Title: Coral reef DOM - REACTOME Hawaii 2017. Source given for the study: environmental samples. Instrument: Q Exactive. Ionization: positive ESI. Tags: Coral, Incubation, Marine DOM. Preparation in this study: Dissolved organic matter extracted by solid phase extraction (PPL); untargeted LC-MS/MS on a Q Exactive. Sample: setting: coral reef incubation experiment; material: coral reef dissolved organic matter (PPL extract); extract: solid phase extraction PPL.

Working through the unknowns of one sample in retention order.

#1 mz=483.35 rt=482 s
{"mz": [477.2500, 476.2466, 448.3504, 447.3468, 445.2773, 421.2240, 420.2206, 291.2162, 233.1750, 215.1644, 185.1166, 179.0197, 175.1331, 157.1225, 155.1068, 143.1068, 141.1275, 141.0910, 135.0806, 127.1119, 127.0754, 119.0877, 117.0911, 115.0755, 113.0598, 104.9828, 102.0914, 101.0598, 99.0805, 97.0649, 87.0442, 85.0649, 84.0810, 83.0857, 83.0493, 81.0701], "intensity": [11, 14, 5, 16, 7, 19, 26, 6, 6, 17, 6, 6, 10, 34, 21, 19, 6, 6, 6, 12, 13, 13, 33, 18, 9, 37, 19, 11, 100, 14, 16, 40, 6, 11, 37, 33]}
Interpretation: By mass alone: 157.1225 C9H17O2+, 155.1068 C9H15O2+, 143.1068 C8H15O2+, 141.1275 C9H17O+, 141.0910 C8H13O2+, 135.0806 C9H11O+, 127.1119 C8H15O+, 127.0754 C7H11O2+, 117.0911 C6H13O2+, 115.0755 C6H11O2+, 113.0598 C6H9O2+, 102.0914 C5H12NO+, 101.0598 C5H9O2+, 99.0805 C6H11O+, 97.0649 C6H9O+, 87.0442 C4H7O2+, 85.0649 C5H9O+, 84.0810 C5H10N+, 83.0857 C6H11+, 83.0493 C5H7O+, 81.0701 C6H9+.

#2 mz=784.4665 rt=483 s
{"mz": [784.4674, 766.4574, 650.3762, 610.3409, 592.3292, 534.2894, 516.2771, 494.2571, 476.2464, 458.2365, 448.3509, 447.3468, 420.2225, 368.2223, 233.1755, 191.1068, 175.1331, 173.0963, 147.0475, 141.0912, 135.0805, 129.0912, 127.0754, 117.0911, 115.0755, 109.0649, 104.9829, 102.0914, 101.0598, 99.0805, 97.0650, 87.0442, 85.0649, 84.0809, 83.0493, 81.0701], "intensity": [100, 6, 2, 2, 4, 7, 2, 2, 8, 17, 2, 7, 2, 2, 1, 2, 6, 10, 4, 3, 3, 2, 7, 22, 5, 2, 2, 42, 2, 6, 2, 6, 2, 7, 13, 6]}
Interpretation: By mass alone: 141.0912 C8H13O2+, 135.0805 C9H11O+, 127.0754 C7H11O2+, 117.0911 C6H13O2+, 115.0755 C6H11O2+, 109.0649 C7H9O+, 102.0914 C5H12NO+, 99.0805 C6H11O+, 97.0650 C6H9O+, 87.0442 C4H7O2+, 84.0809 C5H10N+, 83.0493 C5H7O+, 81.0701 C6H9+.

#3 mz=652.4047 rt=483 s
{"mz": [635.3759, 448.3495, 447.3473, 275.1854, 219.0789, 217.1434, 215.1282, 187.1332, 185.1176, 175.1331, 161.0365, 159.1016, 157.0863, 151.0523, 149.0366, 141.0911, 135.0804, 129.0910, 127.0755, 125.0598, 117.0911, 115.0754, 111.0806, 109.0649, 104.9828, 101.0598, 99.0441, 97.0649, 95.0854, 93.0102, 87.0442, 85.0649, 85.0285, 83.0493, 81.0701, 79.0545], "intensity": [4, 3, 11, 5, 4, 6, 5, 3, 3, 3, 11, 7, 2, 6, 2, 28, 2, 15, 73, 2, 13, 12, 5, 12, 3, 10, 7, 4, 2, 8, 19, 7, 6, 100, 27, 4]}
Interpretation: By mass alone: 159.1016 C8H15O3+, 141.0911 C8H13O2+, 129.0910 C7H13O2+, 127.0755 C7H11O2+, 117.0911 C6H13O2+, 115.0754 C6H11O2+, 111.0806 C7H11O+, 109.0649 C7H9O+, 101.0598 C5H9O2+, 99.0441 C5H7O2+, 87.0442 C4H7O2+, 85.0649 C5H9O+, 85.0285 C4H5O2+, 83.0493 C5H7O+, 81.0701 C6H9+.

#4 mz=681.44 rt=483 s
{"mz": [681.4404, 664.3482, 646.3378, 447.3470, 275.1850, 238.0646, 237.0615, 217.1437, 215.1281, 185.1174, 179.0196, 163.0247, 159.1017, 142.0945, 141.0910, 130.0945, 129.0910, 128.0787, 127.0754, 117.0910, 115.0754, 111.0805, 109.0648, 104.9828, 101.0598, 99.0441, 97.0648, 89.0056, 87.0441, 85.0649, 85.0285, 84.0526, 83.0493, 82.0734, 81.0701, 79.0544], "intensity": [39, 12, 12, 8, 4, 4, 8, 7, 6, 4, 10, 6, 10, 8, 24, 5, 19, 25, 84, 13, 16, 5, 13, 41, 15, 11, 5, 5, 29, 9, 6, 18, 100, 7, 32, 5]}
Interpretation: By mass alone: 159.1017 C8H15O3+, 141.0910 C8H13O2+, 129.0910 C7H13O2+, 127.0754 C7H11O2+, 117.0910 C6H13O2+, 115.0754 C6H11O2+, 109.0648 C7H9O+, 101.0598 C5H9O2+, 99.0441 C5H7O2+, 97.0648 C6H9O+, 87.0441 C4H7O2+, 85.0649 C5H9O+, 85.0285 C4H5O2+, 83.0493 C5H7O+, 81.0701 C6H9+.

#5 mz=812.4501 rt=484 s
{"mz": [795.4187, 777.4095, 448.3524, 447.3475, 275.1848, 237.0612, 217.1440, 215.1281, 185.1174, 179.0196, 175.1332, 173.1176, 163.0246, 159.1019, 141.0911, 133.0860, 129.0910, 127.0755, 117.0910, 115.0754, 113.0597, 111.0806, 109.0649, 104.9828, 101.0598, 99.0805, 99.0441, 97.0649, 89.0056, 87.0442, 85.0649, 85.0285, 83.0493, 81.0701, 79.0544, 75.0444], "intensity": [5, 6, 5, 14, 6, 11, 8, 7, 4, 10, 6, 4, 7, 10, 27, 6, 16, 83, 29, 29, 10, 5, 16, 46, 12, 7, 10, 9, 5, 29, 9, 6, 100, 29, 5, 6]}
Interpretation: By mass alone: 159.1019 C8H15O3+, 141.0911 C8H13O2+, 133.0860 C6H13O3+, 129.0910 C7H13O2+, 127.0755 C7H11O2+, 117.0910 C6H13O2+, 115.0754 C6H11O2+, 113.0597 C6H9O2+, 111.0806 C7H11O+, 109.0649 C7H9O+, 101.0598 C5H9O2+, 99.0805 C6H11O+, 99.0441 C5H7O2+, 97.0649 C6H9O+, 87.0442 C4H7O2+, 85.0649 C5H9O+, 85.0285 C4H5O2+, 83.0493 C5H7O+, 81.0701 C6H9+, 75.0444 C3H7O2+.

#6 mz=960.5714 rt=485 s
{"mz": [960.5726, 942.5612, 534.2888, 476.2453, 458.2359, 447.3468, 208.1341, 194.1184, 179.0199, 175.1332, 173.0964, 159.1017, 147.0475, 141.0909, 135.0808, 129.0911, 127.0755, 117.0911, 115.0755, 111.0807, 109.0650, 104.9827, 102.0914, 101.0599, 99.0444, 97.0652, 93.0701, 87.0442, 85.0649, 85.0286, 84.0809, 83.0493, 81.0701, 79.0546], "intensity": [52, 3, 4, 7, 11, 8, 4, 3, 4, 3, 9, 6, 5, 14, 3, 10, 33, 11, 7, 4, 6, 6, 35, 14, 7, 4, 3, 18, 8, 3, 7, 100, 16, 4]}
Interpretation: By mass alone: 159.1017 C8H15O3+, 141.0909 C8H13O2+, 129.0911 C7H13O2+, 127.0755 C7H11O2+, 117.0911 C6H13O2+, 115.0755 C6H11O2+, 109.0650 C7H9O+, 102.0914 C5H12NO+, 101.0599 C5H9O2+, 99.0444 C5H7O2+, 87.0442 C4H7O2+, 85.0649 C5H9O+, 84.0809 C5H10N+, 83.0493 C5H7O+, 81.0701 C6H9+.

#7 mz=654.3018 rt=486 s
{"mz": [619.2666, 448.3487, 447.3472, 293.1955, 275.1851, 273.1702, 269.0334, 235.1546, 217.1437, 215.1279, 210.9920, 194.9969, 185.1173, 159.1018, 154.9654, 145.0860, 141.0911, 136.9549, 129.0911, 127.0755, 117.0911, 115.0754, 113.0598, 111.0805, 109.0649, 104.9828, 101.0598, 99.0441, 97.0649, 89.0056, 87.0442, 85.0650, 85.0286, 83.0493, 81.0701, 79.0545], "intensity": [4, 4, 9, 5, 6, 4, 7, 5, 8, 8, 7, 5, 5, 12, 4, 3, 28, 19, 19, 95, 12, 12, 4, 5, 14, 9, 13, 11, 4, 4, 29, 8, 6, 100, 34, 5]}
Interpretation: By mass alone: 159.1018 C8H15O3+, 141.0911 C8H13O2+, 129.0911 C7H13O2+, 127.0755 C7H11O2+, 117.0911 C6H13O2+, 115.0754 C6H11O2+, 109.0649 C7H9O+, 101.0598 C5H9O2+, 99.0441 C5H7O2+, 87.0442 C4H7O2+, 85.0650 C5H9O+, 85.0286 C4H5O2+, 83.0493 C5H7O+, 81.0701 C6H9+, 79.0545 C6H7+.

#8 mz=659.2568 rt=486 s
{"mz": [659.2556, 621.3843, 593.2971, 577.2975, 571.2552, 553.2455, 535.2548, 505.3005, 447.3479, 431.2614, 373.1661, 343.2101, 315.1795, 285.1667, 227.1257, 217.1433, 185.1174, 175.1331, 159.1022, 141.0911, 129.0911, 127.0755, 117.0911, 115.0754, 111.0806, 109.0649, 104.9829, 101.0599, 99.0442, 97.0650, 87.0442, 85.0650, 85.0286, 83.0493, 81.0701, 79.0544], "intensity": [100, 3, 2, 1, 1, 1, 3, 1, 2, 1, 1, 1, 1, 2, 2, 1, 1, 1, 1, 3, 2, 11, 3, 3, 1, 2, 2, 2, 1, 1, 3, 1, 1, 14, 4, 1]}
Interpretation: By mass alone: 159.1022 C8H15O3+, 141.0911 C8H13O2+, 129.0911 C7H13O2+, 127.0755 C7H11O2+, 117.0911 C6H13O2+, 115.0754 C6H11O2+, 111.0806 C7H11O+, 109.0649 C7H9O+, 101.0599 C5H9O2+, 99.0442 C5H7O2+, 97.0650 C6H9O+, 87.0442 C4H7O2+, 85.0650 C5H9O+, 85.0286 C4H5O2+, 83.0493 C5H7O+, 81.0701 C6H9+.

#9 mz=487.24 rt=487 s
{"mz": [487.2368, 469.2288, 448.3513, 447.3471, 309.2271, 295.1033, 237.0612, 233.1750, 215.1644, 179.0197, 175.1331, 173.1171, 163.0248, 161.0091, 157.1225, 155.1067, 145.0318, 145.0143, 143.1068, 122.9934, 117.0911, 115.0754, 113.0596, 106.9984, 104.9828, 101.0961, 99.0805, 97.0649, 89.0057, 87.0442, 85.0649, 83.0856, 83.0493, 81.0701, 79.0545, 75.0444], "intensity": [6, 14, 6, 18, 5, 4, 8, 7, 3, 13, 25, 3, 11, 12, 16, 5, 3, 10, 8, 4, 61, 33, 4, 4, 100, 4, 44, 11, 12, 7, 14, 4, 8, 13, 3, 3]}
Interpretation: By mass alone: 157.1225 C9H17O2+, 143.1068 C8H15O2+, 117.0911 C6H13O2+, 115.0754 C6H11O2+, 99.0805 C6H11O+, 97.0649 C6H9O+, 87.0442 C4H7O2+, 85.0649 C5H9O+, 83.0493 C5H7O+, 81.0701 C6H9+.

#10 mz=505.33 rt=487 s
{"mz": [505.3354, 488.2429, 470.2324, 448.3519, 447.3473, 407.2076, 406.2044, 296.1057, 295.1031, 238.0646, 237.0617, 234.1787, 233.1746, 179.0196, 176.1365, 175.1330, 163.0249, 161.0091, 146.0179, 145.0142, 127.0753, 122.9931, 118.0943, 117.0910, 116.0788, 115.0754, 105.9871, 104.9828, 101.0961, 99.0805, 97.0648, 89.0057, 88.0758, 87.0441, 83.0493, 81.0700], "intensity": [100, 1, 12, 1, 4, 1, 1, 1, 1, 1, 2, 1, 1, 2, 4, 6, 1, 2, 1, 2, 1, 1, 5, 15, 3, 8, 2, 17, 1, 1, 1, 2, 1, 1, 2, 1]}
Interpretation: By mass alone: 127.0753 C7H11O2+, 117.0910 C6H13O2+, 115.0754 C6H11O2+, 101.0961 C6H13O+, 99.0805 C6H11O+, 97.0648 C6H9O+, 88.0758 C4H10NO+, 87.0441 C4H7O2+, 83.0493 C5H7O+, 81.0700 C6H9+.

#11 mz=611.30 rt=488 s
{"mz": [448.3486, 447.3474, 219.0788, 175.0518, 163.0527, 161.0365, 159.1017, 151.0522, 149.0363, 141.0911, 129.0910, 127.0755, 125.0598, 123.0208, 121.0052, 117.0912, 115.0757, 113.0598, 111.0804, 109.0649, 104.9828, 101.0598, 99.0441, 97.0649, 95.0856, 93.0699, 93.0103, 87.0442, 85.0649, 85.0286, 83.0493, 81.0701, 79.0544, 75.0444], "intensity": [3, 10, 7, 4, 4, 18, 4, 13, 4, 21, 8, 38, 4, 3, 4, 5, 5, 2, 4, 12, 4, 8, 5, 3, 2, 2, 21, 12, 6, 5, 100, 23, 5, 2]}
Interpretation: By mass alone: 141.0911 C8H13O2+, 129.0910 C7H13O2+, 127.0755 C7H11O2+, 115.0757 C6H11O2+, 109.0649 C7H9O+, 101.0598 C5H9O2+, 99.0441 C5H7O2+, 87.0442 C4H7O2+, 85.0649 C5H9O+, 83.0493 C5H7O+, 81.0701 C6H9+, 79.0544 C6H7+.

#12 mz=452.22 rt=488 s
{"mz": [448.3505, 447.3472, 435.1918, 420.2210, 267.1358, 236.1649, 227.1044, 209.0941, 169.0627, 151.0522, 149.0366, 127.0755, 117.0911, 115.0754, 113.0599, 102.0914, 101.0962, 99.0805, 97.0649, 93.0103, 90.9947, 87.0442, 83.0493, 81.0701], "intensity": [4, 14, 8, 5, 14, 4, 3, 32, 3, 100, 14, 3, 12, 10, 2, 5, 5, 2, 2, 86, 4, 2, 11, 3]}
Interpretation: By mass alone: 117.0911 C6H13O2+, 115.0754 C6H11O2+, 83.0493 C5H7O+.

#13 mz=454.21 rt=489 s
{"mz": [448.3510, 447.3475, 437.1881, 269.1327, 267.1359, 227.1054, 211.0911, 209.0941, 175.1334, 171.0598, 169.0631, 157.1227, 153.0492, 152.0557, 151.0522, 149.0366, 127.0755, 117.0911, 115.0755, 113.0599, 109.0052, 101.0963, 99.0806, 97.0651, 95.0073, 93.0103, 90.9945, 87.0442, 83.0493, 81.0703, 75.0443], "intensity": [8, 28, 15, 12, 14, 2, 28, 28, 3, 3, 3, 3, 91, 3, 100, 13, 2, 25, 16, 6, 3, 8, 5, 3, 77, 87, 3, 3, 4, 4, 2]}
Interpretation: By mass alone: 117.0911 C6H13O2+, 115.0755 C6H11O2+, 113.0599 C6H9O2+, 101.0963 C6H13O+.

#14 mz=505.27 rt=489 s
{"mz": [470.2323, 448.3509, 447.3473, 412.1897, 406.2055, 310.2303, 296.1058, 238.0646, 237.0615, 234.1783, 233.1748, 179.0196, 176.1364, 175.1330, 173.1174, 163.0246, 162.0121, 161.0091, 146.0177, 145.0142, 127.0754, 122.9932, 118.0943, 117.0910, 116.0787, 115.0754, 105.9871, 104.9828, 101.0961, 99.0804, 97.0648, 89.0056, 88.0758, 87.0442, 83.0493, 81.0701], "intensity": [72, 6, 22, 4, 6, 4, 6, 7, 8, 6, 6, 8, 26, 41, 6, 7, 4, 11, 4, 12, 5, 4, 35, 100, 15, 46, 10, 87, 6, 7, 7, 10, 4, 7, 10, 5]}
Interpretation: Best ion formula, uncertain: C21H46NO8S2+. The selected precursor is its M+1 isotope peak.

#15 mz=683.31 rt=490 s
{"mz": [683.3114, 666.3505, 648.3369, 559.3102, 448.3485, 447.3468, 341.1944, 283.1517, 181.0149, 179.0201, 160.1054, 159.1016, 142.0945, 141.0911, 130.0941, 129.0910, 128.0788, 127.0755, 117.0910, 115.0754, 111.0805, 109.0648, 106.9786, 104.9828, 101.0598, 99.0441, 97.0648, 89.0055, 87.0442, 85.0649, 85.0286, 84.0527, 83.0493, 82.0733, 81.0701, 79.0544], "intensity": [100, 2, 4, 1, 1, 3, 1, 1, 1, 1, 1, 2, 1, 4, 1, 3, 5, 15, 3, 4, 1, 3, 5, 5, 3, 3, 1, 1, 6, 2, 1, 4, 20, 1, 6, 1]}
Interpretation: By mass alone: 159.1016 C8H15O3+, 141.0911 C8H13O2+, 129.0910 C7H13O2+, 127.0755 C7H11O2+, 117.0910 C6H13O2+, 115.0754 C6H11O2+, 111.0805 C7H11O+, 109.0648 C7H9O+, 101.0598 C5H9O2+, 99.0441 C5H7O2+, 97.0648 C6H9O+, 87.0442 C4H7O2+, 85.0649 C5H9O+, 85.0286 C4H5O2+, 83.0493 C5H7O+, 81.0701 C6H9+, 79.0544 C6H7+.

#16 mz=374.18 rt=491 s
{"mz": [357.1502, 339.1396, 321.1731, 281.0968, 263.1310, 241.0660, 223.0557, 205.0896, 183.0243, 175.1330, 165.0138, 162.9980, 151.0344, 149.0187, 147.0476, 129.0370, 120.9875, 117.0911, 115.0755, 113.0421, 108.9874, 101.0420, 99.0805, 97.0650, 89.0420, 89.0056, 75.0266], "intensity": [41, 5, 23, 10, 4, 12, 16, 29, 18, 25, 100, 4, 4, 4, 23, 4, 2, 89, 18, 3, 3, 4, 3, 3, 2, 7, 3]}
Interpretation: By mass alone: 117.0911 C6H13O2+, 115.0755 C6H11O2+.
